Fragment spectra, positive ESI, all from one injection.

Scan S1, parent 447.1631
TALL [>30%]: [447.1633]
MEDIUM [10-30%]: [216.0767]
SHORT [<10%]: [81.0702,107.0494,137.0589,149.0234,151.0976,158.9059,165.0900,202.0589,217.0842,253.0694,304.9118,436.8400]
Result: Small ions: 151.0976 C6H15O4+, 107.0494 C7H7O+, 81.0702 C6H9+. Eluted at 16.2 min.

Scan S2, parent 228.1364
TALL [>30%]: [83.0859 [C6H11+],88.0763 [C4H10NO+],100.1124 [C6H14N+],105.0703 [C8H9+],109.1013 [C8H13+],130.0320,228.1364 [precursor]]
MEDIUM [10-30%]: [67.0549 [C5H7+],70.0658 [C4H8N+],71.0498 [C4H7O+],81.0340 [C5H5O+],81.0705 [C6H9+],95.0861 [C7H11+],96.0447 [C5H6NO+],101.1159,107.0857 [C8H11+],139.0868,151.0755,151.0873,193.0974,211.1082]
SHORT [<10%]: [57.0706 [C4H9+],69.0705 [C5H9+],79.0548 [C6H7+],91.0546 [C7H7+],97.0654 [C6H9O+],119.0862 [C9H11+],168.0809]
Result: C13H19NNaO+; most likely C13H19NO as [M+Na]+. No structure assigned. Another ion of the same compound would help confirm this. Confidence 0.82. Eluted at 16.3 min.

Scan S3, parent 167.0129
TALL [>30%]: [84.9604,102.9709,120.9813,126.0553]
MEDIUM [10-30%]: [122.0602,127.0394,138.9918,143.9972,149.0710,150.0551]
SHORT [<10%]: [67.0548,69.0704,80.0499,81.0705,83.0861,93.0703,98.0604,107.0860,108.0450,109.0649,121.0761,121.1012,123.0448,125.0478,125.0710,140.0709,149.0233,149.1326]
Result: Probably not a sample metabolite as such: calcium adduct ion, CaC5H7N2O2+. Confidence 0.65. Eluted at 16.3 min.

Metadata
Organism: Cyrtopodium glutiniferum
Instrument: Q Exactive Plus
Preparation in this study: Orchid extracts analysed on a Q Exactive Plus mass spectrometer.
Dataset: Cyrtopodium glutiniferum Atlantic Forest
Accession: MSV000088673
